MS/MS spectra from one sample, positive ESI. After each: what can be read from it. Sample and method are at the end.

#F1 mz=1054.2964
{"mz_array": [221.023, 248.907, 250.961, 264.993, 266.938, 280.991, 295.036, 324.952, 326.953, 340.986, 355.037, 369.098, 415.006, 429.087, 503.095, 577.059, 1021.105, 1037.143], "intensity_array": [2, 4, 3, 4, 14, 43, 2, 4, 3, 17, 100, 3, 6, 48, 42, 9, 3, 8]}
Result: Likely siloxane background ion. This scan alone may not settle the call. (p = 0.93). RT 67.7 min.

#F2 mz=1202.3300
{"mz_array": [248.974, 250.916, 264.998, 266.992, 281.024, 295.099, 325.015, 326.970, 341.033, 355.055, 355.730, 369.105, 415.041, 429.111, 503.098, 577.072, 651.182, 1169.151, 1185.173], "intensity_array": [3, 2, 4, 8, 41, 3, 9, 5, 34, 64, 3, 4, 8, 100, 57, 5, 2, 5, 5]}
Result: Likely siloxane background ion. This scan alone may not settle the call. (p = 0.93). RT 69.0 min.

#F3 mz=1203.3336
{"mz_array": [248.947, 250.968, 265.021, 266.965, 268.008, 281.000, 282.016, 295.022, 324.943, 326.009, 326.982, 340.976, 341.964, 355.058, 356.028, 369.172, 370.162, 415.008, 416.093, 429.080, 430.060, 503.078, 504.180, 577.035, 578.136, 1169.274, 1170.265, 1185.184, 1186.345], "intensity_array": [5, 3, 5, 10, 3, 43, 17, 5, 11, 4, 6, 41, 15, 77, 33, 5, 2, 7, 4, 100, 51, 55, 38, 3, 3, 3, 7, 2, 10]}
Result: Likely siloxane background ion. This scan alone may not settle the call. (p = 0.93). RT 69.0 min.

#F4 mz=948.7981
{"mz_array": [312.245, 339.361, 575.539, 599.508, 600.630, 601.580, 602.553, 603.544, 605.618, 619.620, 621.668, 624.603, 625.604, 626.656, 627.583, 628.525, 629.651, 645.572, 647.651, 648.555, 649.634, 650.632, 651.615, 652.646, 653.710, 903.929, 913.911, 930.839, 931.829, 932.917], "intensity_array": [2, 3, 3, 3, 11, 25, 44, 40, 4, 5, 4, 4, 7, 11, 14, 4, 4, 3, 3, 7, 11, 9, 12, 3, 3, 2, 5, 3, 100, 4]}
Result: Ion formula probably C61H106NO6+. RT 68.9 min.

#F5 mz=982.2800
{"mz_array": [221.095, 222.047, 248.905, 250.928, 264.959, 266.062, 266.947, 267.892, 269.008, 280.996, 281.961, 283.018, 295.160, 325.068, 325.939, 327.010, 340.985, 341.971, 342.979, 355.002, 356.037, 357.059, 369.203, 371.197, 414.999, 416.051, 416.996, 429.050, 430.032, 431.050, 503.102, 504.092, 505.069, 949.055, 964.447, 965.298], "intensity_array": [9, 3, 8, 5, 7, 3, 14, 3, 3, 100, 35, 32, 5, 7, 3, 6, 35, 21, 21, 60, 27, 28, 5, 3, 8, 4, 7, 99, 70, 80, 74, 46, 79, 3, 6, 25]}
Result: Likely siloxane background ion. This scan alone may not settle the call. (p = 0.93). RT 66.8 min.

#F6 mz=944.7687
{"mz_array": [269.254, 287.207, 293.200, 311.193, 313.239, 385.238, 597.591, 599.545, 601.531, 623.524, 625.633, 671.572, 909.861, 927.160, 927.821], "intensity_array": [4, 4, 5, 6, 25, 2, 4, 96, 6, 100, 4, 22, 4, 4, 64], "ann": ["", "", "", "", "C18H33O4+", "", "", "C43H69N+•", "", "C38H71O6+", "", "", "", "", ""]}
Result: The ion is C61H102NO6+. This scan alone may not settle the call. (p = 0.97). RT 68.7 min.

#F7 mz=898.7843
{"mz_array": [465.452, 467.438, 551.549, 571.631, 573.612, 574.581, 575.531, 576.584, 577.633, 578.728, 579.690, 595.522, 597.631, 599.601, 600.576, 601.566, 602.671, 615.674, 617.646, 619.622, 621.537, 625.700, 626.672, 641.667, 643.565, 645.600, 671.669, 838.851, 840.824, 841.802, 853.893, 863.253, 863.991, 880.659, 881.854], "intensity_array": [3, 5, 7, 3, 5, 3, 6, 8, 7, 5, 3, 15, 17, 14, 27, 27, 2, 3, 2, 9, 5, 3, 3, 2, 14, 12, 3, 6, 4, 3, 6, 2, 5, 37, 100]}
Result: Ion formula probably C57H104NO6+. RT 68.6 min.

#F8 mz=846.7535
{"mz_array": [546.574, 547.554, 548.512, 549.469, 573.527, 574.527, 575.528, 576.467, 577.579, 602.558, 603.632, 801.872, 811.685, 828.834, 829.750, 830.574], "intensity_array": [3, 12, 27, 25, 23, 78, 100, 5, 5, 3, 4, 2, 11, 6, 76, 3], "ann": ["", "", "", "", "C38H69O3+", "", "C37H69NO3+•", "", "", "", "", "", "", "", "C53H99NO5+•", ""]}
Result: Ion formula probably C53H100NO6+. (p = 0.83). RT 68.3 min.

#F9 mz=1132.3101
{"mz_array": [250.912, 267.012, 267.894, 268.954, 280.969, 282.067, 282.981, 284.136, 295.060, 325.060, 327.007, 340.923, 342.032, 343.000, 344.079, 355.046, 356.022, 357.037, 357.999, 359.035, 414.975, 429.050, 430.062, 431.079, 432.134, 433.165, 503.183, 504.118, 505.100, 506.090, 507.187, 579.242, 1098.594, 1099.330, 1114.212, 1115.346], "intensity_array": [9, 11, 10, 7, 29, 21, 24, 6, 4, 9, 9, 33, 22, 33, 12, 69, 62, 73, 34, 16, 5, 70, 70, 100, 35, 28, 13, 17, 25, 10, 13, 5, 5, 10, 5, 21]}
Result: Likely siloxane background ion. This scan alone may not settle the call. (p = 0.93). RT 68.4 min.

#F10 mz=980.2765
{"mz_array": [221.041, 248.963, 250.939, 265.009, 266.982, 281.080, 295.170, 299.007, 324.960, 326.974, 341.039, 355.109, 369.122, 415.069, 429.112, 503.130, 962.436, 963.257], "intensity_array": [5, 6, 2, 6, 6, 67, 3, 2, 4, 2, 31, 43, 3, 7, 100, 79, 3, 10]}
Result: Likely siloxane background ion. This scan alone may not settle the call. (p = 0.93). RT 66.7 min.

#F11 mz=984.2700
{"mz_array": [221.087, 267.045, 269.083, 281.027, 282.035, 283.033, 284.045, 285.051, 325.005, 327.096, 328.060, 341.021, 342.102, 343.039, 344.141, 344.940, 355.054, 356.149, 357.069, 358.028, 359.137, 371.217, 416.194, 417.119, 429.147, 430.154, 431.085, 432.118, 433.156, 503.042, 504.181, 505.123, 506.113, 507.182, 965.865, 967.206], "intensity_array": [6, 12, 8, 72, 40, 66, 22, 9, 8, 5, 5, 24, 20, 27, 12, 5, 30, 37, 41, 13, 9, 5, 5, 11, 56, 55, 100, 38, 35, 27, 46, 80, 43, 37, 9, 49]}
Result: Likely siloxane background ion. This scan alone may not settle the call. (p = 0.87). RT 66.8 min.

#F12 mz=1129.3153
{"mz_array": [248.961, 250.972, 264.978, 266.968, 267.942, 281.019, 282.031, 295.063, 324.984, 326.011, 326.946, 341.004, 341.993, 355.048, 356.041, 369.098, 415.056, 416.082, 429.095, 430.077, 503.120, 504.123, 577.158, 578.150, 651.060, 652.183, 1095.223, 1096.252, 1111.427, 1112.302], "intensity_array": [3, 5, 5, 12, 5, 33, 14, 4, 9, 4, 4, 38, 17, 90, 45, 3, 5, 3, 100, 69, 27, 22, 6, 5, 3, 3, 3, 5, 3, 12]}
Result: Likely siloxane background ion. This scan alone may not settle the call. (p = 0.93). RT 68.4 min.

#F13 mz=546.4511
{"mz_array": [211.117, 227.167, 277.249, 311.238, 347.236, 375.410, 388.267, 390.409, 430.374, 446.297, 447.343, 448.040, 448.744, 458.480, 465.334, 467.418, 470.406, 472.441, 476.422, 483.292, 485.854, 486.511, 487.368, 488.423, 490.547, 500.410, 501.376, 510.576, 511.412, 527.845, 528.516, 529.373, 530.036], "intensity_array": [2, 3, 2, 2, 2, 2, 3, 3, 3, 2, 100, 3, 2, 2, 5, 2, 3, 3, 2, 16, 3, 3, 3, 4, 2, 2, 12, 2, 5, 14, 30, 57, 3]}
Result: Ion formula probably C34H60NO4+. This scan alone may not settle the call. RT 66.3 min.

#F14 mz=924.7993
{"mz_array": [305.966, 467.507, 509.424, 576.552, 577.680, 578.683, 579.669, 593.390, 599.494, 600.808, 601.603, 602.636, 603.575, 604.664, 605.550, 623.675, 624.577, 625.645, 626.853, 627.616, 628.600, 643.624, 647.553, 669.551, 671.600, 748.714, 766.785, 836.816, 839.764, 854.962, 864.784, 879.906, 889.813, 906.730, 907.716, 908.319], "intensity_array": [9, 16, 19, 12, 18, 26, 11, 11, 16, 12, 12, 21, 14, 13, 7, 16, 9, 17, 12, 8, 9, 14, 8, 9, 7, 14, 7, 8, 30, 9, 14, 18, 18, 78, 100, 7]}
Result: Ion formula probably C59H106NO6+. RT 68.8 min.

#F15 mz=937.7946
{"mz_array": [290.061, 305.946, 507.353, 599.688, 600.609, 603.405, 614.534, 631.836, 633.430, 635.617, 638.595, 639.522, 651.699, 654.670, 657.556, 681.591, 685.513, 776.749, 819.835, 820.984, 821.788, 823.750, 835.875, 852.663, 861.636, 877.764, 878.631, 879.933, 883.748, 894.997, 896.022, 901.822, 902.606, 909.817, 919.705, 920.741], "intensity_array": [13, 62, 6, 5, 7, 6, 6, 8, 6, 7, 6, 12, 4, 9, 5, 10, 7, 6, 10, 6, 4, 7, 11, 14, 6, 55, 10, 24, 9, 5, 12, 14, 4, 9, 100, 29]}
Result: Ion formula probably C59H105N2O6+. This ion alone may not settle the call. RT 68.9 min.

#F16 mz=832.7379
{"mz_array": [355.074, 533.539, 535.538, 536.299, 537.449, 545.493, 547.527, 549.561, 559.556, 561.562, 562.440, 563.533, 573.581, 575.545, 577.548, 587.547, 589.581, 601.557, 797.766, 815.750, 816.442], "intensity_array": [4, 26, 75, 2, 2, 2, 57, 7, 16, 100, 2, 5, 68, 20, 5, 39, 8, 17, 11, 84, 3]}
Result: Ion formula probably C52H98NO6+. RT 68.9 min.

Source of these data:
Organism or sample type: Mus musculus
Acquired on: LTQ Orbitrap Velos
Study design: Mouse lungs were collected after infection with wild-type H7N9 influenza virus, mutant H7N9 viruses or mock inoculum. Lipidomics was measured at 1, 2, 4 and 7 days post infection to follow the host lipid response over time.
Time: 7 days
Method: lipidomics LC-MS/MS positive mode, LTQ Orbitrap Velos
Material: lung
Project: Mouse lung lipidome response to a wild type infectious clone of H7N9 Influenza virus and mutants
